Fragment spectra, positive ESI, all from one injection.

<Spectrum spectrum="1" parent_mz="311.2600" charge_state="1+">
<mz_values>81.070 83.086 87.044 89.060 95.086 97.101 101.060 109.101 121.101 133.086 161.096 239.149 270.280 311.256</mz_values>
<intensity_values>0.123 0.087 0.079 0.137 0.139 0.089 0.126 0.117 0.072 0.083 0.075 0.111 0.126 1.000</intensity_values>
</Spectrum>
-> Best ion formula, uncertain: C19H35O3+. Retention 336 s.
Fragment ions: m/z 81.070 C6H9+; m/z 83.086 C6H11+; m/z 87.044 C4H7O2+; m/z 95.086 C7H11+; m/z 97.101 C7H13+; m/z 101.060 C5H9O2+; m/z 109.101 C8H13+; m/z 121.101 C9H13+; m/z 161.096 C11H13O+; m/z 311.256 C19H35O3+ (precursor)

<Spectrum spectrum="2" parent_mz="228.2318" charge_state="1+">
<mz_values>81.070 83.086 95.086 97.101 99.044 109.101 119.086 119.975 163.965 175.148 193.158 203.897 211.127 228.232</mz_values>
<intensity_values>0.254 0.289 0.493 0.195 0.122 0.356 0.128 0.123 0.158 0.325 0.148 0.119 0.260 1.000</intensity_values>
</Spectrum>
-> Ion C14H30NO+, likely [M+H]+ of C14H29NO; structure open. Retention 342 s.

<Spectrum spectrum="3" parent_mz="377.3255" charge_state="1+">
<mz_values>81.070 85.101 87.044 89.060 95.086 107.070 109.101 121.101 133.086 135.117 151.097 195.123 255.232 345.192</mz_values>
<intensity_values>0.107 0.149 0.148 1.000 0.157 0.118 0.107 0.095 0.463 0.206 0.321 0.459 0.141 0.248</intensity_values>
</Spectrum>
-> Ion C21H45O5+, likely [M+H]+ of C21H44O5; structure open. Class: Organooxygen compounds. A better scan would help confirm this. Retention 335 s.
Fragment ions: m/z 81.070 C6H9+; m/z 85.101 C6H13+; m/z 87.044 C4H7O2+; m/z 95.086 C7H11+; m/z 107.070 C4H11O3+; m/z 109.101 C8H13+; m/z 121.101 C9H13+; m/z 135.117 C10H15+; m/z 151.097 C6H15O4+; m/z 195.123 C8H19O5+
Ranked candidates for C21H44O5 [M+H]+: 2-[2-[2-(2-tridecoxyethoxy)ethoxy]ethoxy]ethanol, CCCCCCCCCCCCCOCCOCCOCCOCCO (42%); 2-[2-[2-[2-(11-methyldodecoxy)ethoxy]ethoxy]ethoxy]ethanol, CC(C)CCCCCCCCCCOCCOCCOCCOCCO (3%); something else (55%)

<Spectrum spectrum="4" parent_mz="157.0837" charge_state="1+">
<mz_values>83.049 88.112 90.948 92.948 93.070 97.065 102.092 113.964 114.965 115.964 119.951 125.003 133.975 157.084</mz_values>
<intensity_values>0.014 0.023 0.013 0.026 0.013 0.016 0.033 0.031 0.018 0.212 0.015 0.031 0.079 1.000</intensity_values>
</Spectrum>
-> Best ion formula, uncertain: C6H14NaO3+. The call may need more than this one scan. Retention 352 s.

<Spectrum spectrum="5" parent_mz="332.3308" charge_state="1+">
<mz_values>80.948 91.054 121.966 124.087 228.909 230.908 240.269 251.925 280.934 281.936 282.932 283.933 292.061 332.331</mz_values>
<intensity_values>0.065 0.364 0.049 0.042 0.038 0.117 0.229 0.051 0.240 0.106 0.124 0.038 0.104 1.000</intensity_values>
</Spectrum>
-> [M]+ of C23H42N; a weak lead is Benzyl-dimethyl-tetradecylammonium, CCCCCCCCCCCCCC[N+](C)(C)Cc1ccccc1 or something close to it. Retention 352 s.

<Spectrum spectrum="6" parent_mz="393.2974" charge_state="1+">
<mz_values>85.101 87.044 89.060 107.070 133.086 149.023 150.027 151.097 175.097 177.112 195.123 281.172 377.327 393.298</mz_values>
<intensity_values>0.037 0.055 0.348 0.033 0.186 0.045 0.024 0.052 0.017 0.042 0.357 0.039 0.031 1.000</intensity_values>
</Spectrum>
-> Composition C22H42NaO4+; not identified further. Class: Fatty Acyls. This ion alone may not settle the call. Retention 340 s.
Fragment ions: m/z 85.101 C6H13+; m/z 87.044 C4H7O2+; m/z 107.070 C4H11O3+; m/z 151.097 C6H15O4+; m/z 175.097 C8H15O4+; m/z 281.172 C14H26NaO4+; m/z 393.298 C22H42NaO4+ (precursor)

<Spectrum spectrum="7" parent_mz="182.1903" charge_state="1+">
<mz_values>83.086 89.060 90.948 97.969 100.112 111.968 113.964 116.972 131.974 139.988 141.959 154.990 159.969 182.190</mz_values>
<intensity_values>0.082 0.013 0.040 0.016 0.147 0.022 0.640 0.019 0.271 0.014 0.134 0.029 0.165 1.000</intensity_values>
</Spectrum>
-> Composition C12H24N+; not identified further. Much of the strong signal is not assigned to this ion. Retention 344 s.

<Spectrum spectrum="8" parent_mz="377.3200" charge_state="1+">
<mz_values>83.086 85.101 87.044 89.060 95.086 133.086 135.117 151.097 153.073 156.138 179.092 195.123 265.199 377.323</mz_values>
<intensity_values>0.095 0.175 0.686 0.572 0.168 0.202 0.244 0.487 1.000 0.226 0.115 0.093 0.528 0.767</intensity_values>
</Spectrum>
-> No confident match or formula. Retention 342 s.

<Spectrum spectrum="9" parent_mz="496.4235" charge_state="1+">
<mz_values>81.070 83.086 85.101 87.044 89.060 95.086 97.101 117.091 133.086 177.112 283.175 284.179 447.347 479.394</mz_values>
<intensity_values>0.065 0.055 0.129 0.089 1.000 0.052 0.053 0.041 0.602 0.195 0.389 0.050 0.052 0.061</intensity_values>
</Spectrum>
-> Ion C26H58NO7+, likely [M+NH4]+ of C26H54O7; structure open. Retention 340 s.
Fragment ions: m/z 81.070 C6H9+; m/z 83.086 C6H11+; m/z 85.101 C6H13+; m/z 87.044 C4H7O2+; m/z 95.086 C7H11+; m/z 97.101 C7H13+; m/z 117.091 C6H13O2+; m/z 283.175 C12H27O7+; m/z 479.394 C26H55O7+ (loss of NH3)
Ranked candidates for C26H54O7 [M+NH4]+: 3,6,9,12,15,18-Hexaoxadotriacontan-1-ol, CCCCCCCCCCCCCCOCCOCCOCCOCCOCCOCCO (30%); CCCCCCCCCCCCC(C)OCCOCCOCCOCCOCCOCCO (in silico) (7%); something else (63%)

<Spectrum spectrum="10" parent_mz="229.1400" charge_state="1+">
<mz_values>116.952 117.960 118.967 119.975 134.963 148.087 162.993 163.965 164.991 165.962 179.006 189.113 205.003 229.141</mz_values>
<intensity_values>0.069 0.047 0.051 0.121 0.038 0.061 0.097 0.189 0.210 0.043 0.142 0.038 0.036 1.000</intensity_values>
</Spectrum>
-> Unknown. Retention 353 s.

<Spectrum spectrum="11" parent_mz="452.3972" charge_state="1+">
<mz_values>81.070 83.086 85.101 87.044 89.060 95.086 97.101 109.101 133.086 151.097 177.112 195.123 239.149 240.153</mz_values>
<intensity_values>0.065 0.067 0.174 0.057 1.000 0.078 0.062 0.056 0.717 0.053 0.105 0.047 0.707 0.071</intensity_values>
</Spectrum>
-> [M+NH4]+ of C24H50O6; a weak lead is CCCCCCCCCCCCCCOCCOCCOCCOCCOCCO or something close to it. Class: Organooxygen compounds. Retention 340 s.
Fragment ions: m/z 81.070 C6H9+; m/z 83.086 C6H11+; m/z 85.101 C6H13+; m/z 87.044 C4H7O2+; m/z 95.086 C7H11+; m/z 97.101 C7H13+; m/z 109.101 C8H13+; m/z 151.097 C6H15O4+; m/z 195.123 C8H19O5+; m/z 239.149 C10H23O6+
Ranked candidates for C24H50O6 [M+NH4]+: CCCCCCCCCCCCCCOCCOCCOCCOCCOCCO (42%); something else (58%)

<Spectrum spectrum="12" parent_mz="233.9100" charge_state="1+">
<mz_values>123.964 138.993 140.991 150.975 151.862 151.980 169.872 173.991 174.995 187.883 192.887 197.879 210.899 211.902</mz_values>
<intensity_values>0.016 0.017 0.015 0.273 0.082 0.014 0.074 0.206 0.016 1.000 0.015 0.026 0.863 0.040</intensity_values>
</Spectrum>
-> Reads as inorganic or metal-containing ion. Retention 347 s.

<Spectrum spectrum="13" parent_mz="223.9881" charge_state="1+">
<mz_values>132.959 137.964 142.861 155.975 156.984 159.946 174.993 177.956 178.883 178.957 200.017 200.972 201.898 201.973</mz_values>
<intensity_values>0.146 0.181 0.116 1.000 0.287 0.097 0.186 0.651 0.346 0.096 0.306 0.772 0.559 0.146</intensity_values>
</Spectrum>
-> Reads as inorganic or metal-containing ion. Retention 347 s.

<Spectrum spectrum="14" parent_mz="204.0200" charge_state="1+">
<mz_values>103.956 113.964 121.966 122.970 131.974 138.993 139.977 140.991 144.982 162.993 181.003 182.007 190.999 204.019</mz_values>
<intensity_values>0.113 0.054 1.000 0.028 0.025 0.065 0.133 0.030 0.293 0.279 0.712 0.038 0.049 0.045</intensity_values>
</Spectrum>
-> Reads as metal adduct ion. Retention 350 s.

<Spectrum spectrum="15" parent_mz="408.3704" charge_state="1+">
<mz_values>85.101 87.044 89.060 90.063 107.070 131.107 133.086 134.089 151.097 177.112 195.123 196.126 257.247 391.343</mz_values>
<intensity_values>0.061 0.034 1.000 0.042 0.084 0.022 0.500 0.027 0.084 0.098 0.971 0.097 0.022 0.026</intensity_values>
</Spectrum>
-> [M+NH4]+ of C22H46O5; a weak lead is 2-[2-[2-(2-tetradecoxyethoxy)ethoxy]ethoxy]ethanol, CCCCCCCCCCCCCCOCCOCCOCCOCCO or something close to it. Class: Organooxygen compounds. Retention 340 s.
Fragment ions: m/z 85.101 C6H13+; m/z 107.070 C4H11O3+; m/z 151.097 C6H15O4+; m/z 195.123 C8H19O5+
Ranked candidates for C22H46O5 [M+NH4]+: 2-[2-[2-(2-tetradecoxyethoxy)ethoxy]ethoxy]ethanol, CCCCCCCCCCCCCCOCCOCCOCCOCCO (37%); something else (63%)

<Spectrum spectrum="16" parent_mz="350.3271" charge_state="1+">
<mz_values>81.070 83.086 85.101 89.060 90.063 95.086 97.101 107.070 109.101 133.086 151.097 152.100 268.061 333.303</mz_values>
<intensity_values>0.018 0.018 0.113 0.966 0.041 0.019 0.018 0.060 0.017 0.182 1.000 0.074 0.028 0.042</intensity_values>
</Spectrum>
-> [M+NH4]+ of C19H40O4; a weak lead is 2-[2-(2-tridecoxyethoxy)ethoxy]ethanol, CCCCCCCCCCCCCOCCOCCOCCO or something close to it. Class: Organooxygen compounds. Retention 338 s.
Fragment ions: m/z 85.101 C6H13+; m/z 107.070 C4H11O3+; m/z 151.097 C6H15O4+; m/z 333.303 C19H41O4+ (loss of NH3)
Ranked candidates for C19H40O4 [M+NH4]+: 2-[2-(2-tridecoxyethoxy)ethoxy]ethanol, CCCCCCCCCCCCCOCCOCCOCCO (31%); 2-[2-(2-tridecan-2-yloxyethoxy)ethoxy]ethanol, CCCCCCCCCCCC(C)OCCOCCOCCO (9%); something else (60%)

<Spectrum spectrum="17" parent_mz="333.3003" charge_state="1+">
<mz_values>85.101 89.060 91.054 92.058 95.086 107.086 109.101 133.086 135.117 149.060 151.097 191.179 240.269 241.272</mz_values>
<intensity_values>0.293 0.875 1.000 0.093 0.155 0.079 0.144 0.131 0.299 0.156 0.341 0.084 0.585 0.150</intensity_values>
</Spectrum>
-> [M+H]+ of C19H40O4; a weak lead is 2-[2-(2-tridecoxyethoxy)ethoxy]ethanol, CCCCCCCCCCCCCOCCOCCOCCO or something close to it. Class: Organooxygen compounds. Retention 337 s.
Fragment ions: m/z 85.101 C6H13+; m/z 91.054 C7H7+; m/z 95.086 C7H11+; m/z 107.086 C8H11+; m/z 109.101 C8H13+; m/z 135.117 C10H15+; m/z 151.097 C6H15O4+
Ranked candidates for C19H40O4 [M+H]+: 2-[2-(2-tridecoxyethoxy)ethoxy]ethanol, CCCCCCCCCCCCCOCCOCCOCCO (34%); 2-[2-[2-(11-methyldodecoxy)ethoxy]ethoxy]ethanol, CC(C)CCCCCCCCCCOCCOCCOCCO (4%); something else (62%)

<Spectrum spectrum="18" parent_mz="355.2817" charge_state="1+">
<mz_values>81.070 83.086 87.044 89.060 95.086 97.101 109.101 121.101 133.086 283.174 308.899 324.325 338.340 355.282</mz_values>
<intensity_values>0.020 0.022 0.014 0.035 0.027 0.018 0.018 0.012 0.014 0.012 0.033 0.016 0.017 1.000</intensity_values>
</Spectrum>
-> Best ion formula, uncertain: C21H39O4+. A better scan would help confirm this. Retention 335 s.
Fragment ions: m/z 81.070 C6H9+; m/z 83.086 C6H11+; m/z 87.044 C4H7O2+; m/z 95.086 C7H11+; m/z 97.101 C7H13+; m/z 109.101 C8H13+; m/z 121.101 C9H13+; m/z 355.282 C21H39O4+ (precursor)

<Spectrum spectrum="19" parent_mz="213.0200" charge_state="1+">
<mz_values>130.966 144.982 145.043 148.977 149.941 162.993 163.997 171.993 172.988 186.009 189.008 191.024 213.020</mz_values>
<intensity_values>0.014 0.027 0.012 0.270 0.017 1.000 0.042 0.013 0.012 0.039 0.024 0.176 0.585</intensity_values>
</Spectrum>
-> Reads as metal adduct ion. Retention 350 s.

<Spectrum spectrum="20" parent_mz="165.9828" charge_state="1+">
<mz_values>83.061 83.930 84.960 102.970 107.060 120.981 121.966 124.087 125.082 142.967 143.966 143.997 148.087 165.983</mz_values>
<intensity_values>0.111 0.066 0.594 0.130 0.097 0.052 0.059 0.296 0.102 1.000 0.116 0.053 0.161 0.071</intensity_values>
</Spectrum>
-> Reads as inorganic or metal-containing ion. Retention 353 s.

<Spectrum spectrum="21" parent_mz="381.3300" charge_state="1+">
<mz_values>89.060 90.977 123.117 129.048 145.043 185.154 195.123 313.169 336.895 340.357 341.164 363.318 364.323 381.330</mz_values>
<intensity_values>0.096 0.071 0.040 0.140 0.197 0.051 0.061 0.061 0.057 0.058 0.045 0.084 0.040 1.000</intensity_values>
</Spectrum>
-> Precursor loses H2O to 363.318. Retention 355 s.

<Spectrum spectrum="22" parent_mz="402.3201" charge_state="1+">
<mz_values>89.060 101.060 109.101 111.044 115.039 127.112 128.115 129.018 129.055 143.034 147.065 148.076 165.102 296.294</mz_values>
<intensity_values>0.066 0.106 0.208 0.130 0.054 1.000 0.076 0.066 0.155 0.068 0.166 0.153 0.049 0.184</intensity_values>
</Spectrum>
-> Ion C22H44NO5+, likely [M+NH4]+ of C22H40O5; structure open. Retention 341 s.
Fragment ions: m/z 101.060 C5H9O2+; m/z 109.101 C8H13+; m/z 111.044 C6H7O2+; m/z 115.039 C5H7O3+; m/z 127.112 C8H15O+; m/z 129.018 C5H5O4+; m/z 129.055 C6H9O3+; m/z 143.034 C6H7O4+; m/z 147.065 C6H11O4+; m/z 296.294 C19H38NO+

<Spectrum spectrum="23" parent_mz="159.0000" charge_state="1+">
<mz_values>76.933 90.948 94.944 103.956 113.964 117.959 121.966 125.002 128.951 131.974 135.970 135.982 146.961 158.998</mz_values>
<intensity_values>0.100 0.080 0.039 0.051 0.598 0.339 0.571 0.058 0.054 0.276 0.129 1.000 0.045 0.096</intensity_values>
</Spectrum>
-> Reads as inorganic or metal-containing ion. Retention 356 s.

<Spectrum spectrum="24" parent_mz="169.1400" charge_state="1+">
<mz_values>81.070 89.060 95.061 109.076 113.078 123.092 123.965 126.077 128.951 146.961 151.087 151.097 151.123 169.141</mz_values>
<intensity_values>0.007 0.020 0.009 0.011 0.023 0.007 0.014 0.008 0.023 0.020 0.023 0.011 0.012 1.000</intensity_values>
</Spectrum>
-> Precursor loses C4H8 to 113.078. Retention 346 s.

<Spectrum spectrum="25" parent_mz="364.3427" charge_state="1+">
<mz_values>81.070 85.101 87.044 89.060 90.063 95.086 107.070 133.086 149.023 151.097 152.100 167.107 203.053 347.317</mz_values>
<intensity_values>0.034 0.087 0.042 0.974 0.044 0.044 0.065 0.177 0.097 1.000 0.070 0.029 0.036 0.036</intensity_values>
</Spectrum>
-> [M+NH4]+ of C20H42O4; a weak lead is 2-[2-(2-tetradecoxyethoxy)ethoxy]ethanol, CCCCCCCCCCCCCCOCCOCCOCCO or something close to it. Class: Organooxygen compounds. Retention 344 s.
Fragment ions: m/z 85.101 C6H13+; m/z 87.044 C4H7O2+; m/z 95.086 C7H11+; m/z 107.070 C4H11O3+; m/z 151.097 C6H15O4+
Ranked candidates for C20H42O4 [M+NH4]+: 2-[2-(2-tetradecoxyethoxy)ethoxy]ethanol, CCCCCCCCCCCCCCOCCOCCOCCO (36%); something else (64%)

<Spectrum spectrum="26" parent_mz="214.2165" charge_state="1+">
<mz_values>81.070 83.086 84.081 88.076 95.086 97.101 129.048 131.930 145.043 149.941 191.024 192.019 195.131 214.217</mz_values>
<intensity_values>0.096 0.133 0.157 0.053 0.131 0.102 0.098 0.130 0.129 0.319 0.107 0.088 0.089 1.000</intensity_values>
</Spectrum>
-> Best ion formula, uncertain: C13H28NO+. Retention 335 s.

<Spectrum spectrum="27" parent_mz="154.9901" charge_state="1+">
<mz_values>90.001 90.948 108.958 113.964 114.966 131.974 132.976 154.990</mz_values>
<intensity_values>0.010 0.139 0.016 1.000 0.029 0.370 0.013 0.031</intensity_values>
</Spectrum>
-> Reads as inorganic or metal-containing ion. Retention 356 s.

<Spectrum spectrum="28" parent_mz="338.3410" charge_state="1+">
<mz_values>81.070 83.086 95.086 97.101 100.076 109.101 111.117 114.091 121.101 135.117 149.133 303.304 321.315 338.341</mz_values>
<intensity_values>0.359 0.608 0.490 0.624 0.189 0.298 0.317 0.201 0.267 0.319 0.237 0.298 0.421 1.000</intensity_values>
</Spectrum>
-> Ion C22H44NO+, likely [M+H]+ of C22H43NO; structure open. Class: Fatty Acyls. Retention 342 s.
Fragment ions: m/z 81.070 C6H9+; m/z 83.086 C6H11+; m/z 95.086 C7H11+; m/z 97.101 C7H13+; m/z 100.076 C5H10NO+; m/z 109.101 C8H13+; m/z 111.117 C8H15+; m/z 114.091 C6H12NO+; m/z 121.101 C9H13+; m/z 135.117 C10H15+; m/z 149.133 C11H17+; m/z 303.304 C22H39+ (loss of H2O + NH3); m/z 321.315 C22H41O+ (loss of NH3); m/z 338.341 C22H44NO+ (precursor)

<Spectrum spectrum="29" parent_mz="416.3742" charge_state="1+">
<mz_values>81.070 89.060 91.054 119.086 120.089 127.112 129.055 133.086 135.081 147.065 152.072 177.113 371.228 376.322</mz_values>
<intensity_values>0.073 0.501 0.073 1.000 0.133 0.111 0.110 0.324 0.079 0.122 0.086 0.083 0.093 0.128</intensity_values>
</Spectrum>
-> Unknown. Retention 341 s.

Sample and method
MS platform: Q Exactive
Run type: blank
Dataset: ONR RatStudy
